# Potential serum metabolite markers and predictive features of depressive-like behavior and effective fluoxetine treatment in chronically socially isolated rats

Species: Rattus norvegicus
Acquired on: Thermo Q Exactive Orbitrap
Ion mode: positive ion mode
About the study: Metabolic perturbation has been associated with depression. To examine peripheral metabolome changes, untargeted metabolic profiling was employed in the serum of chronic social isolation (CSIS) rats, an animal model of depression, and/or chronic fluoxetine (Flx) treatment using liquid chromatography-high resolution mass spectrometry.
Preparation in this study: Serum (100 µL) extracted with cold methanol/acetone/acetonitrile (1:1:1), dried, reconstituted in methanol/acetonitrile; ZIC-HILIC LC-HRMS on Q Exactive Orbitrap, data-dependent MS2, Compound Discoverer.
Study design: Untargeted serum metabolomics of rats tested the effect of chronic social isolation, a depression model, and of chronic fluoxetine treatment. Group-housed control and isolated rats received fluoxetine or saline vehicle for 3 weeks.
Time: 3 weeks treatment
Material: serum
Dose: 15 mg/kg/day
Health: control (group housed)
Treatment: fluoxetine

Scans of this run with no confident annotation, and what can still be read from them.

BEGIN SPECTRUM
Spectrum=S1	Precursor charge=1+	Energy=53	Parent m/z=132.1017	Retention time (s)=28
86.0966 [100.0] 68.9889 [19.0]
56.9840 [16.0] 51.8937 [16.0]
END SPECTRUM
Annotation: Likely formula C6H13NO2 ([M+H]+, ion C6H14NO2+). (p = 0.77).
Candidates for C6H13NO2 [M+H]+, with the chance of each: Isoleucine, CCC(C)C(N)C(=O)O (0.27) | Leucine, CC(C)CC(N)C(=O)O (0.04) | other (0.69)
Annotated peaks: 86.0966 C5H12N+ loss of CH2O2

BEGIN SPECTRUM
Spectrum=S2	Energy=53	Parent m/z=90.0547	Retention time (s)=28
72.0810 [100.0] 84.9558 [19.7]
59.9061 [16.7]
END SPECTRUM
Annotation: Composition C3H8NO2+; not identified further. Some main peaks are unassigned, so the spectrum may be mixed.

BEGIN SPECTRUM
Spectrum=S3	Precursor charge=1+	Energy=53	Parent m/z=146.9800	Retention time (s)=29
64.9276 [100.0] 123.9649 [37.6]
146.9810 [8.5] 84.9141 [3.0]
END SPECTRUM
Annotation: Likely inorganic or metal-containing ion. A better scan would help confirm this. (p = 0.78)

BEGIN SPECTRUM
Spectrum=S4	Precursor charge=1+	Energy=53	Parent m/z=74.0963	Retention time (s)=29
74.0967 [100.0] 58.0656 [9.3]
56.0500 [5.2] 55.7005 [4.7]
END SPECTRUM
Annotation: Composition C4H12N+; not identified further. A better scan would help confirm this.

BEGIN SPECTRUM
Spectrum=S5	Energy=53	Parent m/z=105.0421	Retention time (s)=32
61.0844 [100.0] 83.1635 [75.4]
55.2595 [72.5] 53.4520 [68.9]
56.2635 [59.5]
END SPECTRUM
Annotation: Composition C4H6N2Na+; not identified further. This ion alone may not settle the call. Some main peaks are unassigned, so the spectrum may be mixed.

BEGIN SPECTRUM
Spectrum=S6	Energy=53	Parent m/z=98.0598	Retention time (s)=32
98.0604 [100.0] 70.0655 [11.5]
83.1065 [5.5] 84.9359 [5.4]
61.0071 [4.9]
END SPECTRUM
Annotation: Tentative composition C5H8NO+.

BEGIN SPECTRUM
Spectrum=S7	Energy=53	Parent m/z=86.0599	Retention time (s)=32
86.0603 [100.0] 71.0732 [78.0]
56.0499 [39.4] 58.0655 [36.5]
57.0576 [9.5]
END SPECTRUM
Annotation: Likely formula C4H7NO ([M+H]+, ion C4H8NO+). (p = 0.88).
Candidates for C4H7NO [M+H]+, with the chance of each: 2-Pyrrolidinone, OC1=NCCC1 (0.13) | 1-(aziridin-1-yl)ethanone, CC(=O)N1CC1 (0.04) | other (0.83)
Annotated peaks: 56.0499 C3H6N+ loss of CH2O | 58.0655 C3H8N+ loss of CO | 86.0603 C4H8NO+ (precursor)

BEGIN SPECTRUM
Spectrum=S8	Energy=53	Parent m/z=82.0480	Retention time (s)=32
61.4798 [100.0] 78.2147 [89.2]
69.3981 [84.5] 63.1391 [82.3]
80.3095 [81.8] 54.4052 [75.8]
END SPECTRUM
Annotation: Tentative composition C4H5N2+. What was isolated is the M+1 isotope of that ion.

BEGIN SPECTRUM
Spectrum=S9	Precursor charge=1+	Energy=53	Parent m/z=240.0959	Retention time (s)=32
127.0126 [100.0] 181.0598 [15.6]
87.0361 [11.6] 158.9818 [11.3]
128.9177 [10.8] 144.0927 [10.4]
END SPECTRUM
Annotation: Composition C13H17ClNO+; not identified further. What was isolated is the M+2 isotope of that ion.

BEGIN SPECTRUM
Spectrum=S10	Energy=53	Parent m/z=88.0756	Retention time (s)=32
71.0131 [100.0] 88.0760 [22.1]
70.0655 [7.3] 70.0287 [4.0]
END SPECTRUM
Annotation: Tentative composition C4H10NO+. Some main peaks are unassigned, so the spectrum may be mixed. The spectrum may be mixed.

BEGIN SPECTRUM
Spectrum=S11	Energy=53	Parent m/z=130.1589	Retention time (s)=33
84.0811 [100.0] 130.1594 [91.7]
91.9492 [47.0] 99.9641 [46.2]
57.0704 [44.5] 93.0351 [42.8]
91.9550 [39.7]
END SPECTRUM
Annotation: Tentative composition C8H20N+. Some main peaks are unassigned, so the spectrum may be mixed. The spectrum may be mixed.

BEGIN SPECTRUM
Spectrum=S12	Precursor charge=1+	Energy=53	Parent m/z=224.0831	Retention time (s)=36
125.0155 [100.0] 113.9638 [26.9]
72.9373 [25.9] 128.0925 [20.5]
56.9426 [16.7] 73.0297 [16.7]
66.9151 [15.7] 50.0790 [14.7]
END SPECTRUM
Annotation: Composition C12H15ClNO+; not identified further. Some main peaks are unassigned, so the spectrum may be mixed.

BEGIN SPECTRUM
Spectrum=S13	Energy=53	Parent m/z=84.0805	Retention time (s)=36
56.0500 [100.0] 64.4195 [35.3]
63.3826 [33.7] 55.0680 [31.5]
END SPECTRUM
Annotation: Composition C5H10N+; not identified further. A better scan would help confirm this. The spectrum may be mixed.

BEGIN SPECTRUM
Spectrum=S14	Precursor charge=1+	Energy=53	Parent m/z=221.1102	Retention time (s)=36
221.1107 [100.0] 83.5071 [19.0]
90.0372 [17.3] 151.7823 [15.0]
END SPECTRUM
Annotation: Composition C12H17N2S+; not identified further. A better scan would help confirm this.

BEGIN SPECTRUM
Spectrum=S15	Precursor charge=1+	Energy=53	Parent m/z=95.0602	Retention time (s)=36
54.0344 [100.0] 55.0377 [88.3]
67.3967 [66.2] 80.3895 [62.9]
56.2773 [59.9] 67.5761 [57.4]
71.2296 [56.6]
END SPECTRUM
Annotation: Composition C5H7N2+; not identified further. Some main peaks are unassigned, so the spectrum may be mixed.

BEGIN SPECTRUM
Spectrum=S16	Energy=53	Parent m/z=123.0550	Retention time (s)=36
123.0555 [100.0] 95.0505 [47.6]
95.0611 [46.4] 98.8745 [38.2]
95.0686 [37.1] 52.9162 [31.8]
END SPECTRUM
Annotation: Composition C6H7N2O+; not identified further. A better scan would help confirm this. The spectrum may be mixed.
